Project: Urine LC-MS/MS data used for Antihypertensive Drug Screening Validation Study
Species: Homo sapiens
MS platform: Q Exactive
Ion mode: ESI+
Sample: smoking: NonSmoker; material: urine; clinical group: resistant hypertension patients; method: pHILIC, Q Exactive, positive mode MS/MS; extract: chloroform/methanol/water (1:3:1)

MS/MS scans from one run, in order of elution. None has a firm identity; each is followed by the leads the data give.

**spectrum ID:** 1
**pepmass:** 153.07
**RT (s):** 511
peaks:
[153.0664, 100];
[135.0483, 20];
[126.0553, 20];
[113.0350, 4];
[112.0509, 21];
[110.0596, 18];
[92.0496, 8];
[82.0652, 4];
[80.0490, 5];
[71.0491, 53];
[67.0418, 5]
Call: Not annotated.

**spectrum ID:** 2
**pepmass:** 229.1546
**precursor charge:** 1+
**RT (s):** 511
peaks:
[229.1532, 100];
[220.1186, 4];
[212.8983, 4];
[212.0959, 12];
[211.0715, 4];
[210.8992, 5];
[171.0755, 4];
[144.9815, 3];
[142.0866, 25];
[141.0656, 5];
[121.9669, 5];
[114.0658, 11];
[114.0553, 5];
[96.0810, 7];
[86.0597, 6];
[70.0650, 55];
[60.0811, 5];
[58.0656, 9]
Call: Fragments with one fitting formula: 142.0866 C7H12NO2+, 141.0656 C6H9N2O2+, 114.0553 C5H8NO2+, 96.0810 C6H10N+, 86.0597 C4H8NO+, 70.0650 C4H8N+, 60.0811 C3H10N+, 58.0656 C3H8N+. Often a marker: 70.0650 (proline immonium); isomers are possible.

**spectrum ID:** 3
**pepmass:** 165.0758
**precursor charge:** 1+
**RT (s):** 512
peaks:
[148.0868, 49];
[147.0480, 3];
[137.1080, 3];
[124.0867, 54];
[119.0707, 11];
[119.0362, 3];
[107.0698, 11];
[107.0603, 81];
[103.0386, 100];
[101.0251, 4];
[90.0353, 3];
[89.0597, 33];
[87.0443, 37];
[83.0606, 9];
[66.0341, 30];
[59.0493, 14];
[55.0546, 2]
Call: Fragments with one fitting formula: 119.0707 C5H11O3+, 107.0698 C4H11O3+, 107.0603 C6H7N2+, 103.0386 C4H7O3+, 89.0597 C4H9O2+, 87.0443 C4H7O2+, 83.0606 C4H7N2+, 66.0341 C4H4N+, 59.0493 C3H7O+. Often a marker: 89.0597 (polyethylene glycol unit); isomers are possible.

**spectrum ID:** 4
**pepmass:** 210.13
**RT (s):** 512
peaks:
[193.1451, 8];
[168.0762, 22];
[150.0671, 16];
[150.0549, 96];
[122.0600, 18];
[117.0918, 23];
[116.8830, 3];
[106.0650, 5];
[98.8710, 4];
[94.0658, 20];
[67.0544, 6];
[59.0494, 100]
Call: Fragments with one fitting formula: 94.0658 C6H8N+, 67.0544 C5H7+.

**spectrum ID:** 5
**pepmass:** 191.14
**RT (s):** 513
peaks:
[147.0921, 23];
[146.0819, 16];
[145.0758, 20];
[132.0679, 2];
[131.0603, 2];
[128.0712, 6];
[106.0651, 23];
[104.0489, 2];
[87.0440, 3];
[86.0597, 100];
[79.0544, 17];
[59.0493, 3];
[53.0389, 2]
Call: Fragments with one fitting formula: 86.0597 C4H8NO+.

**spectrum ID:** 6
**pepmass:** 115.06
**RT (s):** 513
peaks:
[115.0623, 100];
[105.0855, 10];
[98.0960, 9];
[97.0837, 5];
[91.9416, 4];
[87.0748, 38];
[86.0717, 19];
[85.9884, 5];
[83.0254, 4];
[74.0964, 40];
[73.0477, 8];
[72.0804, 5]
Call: No confident match or formula.

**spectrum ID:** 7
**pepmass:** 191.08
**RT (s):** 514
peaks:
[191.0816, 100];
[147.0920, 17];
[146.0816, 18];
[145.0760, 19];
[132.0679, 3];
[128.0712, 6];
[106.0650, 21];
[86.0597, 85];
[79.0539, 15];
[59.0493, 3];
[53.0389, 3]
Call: Fragments with one fitting formula: 147.0920 C9H11N2+, 146.0816 C6H12NO3+, 145.0760 C9H9N2+, 128.0712 C6H10NO2+, 106.0650 C7H8N+, 86.0597 C4H8NO+, 79.0539 C6H7+.

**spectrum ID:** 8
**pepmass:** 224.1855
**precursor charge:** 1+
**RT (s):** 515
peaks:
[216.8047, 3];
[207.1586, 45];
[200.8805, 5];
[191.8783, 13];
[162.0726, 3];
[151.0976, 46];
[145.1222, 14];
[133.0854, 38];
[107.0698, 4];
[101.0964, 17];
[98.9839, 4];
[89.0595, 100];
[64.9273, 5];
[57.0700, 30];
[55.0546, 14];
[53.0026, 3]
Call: Fragments with one fitting formula: 151.0976 C7H11N4+.

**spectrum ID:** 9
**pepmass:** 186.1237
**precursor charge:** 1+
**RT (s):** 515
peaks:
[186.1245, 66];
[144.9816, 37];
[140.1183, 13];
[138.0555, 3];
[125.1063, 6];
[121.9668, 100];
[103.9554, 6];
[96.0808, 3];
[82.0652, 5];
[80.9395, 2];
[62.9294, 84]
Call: Fragments with one fitting formula: 140.1183 C7H14N3+.

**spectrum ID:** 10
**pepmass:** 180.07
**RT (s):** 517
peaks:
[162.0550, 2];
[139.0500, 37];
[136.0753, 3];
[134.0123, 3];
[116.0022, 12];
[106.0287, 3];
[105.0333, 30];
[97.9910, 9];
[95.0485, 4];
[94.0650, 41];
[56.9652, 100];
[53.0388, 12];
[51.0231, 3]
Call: Probably not a sample metabolite as such: calcium adduct ion, CaC8H14NO+.

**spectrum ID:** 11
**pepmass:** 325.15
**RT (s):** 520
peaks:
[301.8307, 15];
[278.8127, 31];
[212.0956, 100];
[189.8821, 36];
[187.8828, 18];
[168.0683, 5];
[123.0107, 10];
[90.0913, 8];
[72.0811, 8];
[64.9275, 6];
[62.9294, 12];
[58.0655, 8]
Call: Fragments with one fitting formula: 90.0913 C4H12NO+, 72.0811 C4H10N+, 58.0655 C3H8N+.

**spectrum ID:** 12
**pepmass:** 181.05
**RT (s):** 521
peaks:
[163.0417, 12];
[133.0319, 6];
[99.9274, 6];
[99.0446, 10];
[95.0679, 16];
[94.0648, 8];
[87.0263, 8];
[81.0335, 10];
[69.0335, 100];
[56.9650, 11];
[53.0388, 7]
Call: Fragments with one fitting formula: 99.0446 C5H7O2+, 81.0335 C5H5O+, 69.0335 C4H5O+, 53.0388 C4H5+.

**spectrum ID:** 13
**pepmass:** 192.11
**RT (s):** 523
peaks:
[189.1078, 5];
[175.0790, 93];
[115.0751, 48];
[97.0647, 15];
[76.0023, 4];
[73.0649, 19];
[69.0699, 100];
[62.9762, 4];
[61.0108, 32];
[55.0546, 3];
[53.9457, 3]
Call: Fragments with one fitting formula: 115.0751 C6H11O2+, 97.0647 C6H9O+, 73.0649 C4H9O+, 69.0699 C5H9+.

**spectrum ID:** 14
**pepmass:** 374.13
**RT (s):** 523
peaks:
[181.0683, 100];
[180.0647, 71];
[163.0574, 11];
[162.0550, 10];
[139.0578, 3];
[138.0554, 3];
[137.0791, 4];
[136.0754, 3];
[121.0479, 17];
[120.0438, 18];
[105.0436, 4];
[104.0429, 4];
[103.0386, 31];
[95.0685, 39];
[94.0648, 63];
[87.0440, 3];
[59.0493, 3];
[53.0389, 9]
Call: Fragments with one fitting formula: 103.0386 C4H7O3+, 94.0648 C6H8N+, 53.0389 C4H5+.

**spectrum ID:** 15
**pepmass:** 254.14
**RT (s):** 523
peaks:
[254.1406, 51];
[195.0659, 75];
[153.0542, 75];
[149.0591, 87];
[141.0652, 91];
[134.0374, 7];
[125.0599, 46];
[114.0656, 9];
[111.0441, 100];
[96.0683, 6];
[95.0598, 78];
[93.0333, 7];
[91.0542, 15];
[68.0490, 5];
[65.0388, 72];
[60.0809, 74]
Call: Fragments with one fitting formula: 125.0599 C7H9O2+, 111.0441 C6H7O2+, 95.0598 C5H7N2+, 93.0333 C6H5O+, 91.0542 C7H7+, 68.0490 C4H6N+, 65.0388 C5H5+, 60.0809 C3H10N+.

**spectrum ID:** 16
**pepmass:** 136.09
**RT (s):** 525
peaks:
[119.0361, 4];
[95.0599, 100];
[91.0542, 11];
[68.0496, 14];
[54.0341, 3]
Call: Fragments with one fitting formula: 91.0542 C7H7+.

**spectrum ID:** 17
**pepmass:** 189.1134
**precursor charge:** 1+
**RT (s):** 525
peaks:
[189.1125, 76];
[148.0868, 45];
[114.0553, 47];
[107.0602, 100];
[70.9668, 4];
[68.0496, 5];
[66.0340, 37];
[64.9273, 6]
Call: Fragments with one fitting formula: 148.0868 C8H10N3+, 107.0602 C6H7N2+, 66.0340 C4H4N+.

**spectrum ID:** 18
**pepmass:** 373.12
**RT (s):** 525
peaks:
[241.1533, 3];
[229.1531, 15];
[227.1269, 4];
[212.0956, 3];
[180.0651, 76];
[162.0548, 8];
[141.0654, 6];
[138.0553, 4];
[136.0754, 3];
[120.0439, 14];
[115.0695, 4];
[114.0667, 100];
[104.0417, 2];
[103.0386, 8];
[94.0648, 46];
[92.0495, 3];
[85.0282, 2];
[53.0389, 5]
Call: Fragments with one fitting formula: 141.0654 C6H9N2O2+, 103.0386 C4H7O3+, 94.0648 C6H8N+, 53.0389 C4H5+.

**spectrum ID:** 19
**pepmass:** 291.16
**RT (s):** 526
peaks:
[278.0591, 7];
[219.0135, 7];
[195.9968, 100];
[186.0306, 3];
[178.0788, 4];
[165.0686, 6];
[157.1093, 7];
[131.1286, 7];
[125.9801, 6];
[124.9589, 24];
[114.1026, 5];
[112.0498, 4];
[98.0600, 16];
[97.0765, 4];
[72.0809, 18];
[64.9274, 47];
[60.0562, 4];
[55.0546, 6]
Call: Fragments with one fitting formula: 131.1286 C5H15N4+, 114.1026 C5H12N3+, 98.0600 C5H8NO+, 72.0809 C4H10N+, 55.0546 C4H7+.

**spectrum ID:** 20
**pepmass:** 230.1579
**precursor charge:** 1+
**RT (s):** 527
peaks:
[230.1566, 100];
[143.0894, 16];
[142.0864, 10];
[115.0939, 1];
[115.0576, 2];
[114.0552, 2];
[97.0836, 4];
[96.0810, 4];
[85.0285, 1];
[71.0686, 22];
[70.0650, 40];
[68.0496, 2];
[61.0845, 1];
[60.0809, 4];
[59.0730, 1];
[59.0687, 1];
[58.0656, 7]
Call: Ion formula C11H21N2O3+; adduct and structure open. Likely class: Carboxylic acids and derivatives. What was isolated is the M+1 isotope of that ion.

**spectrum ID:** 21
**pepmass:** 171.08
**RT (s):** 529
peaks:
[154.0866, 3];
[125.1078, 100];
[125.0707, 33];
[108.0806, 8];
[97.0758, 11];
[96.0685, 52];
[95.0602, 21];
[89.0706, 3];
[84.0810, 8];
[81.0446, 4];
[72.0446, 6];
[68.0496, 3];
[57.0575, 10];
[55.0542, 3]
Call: Fragments with one fitting formula: 108.0806 C7H10N+.

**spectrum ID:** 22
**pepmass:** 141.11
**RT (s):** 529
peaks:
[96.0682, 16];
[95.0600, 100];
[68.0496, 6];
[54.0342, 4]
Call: Unknown.

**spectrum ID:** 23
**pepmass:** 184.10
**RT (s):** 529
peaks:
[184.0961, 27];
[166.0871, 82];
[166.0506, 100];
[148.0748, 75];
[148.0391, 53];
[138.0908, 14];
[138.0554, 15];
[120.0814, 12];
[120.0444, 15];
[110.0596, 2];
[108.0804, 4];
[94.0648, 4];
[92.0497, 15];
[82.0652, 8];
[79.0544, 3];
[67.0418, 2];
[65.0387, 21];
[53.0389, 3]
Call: No annotation.

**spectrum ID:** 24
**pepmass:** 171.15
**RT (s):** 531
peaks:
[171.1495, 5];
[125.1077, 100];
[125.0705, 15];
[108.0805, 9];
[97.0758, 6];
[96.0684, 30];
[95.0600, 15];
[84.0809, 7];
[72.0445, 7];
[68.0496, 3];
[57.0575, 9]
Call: Fragments with one fitting formula: 125.1077 C7H13N2+, 97.0758 C5H9N2+, 84.0809 C5H10N+, 72.0445 C3H6NO+.

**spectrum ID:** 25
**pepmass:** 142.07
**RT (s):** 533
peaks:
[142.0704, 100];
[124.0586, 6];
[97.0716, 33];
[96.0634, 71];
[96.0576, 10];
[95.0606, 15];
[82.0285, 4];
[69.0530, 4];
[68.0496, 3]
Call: Not annotated.
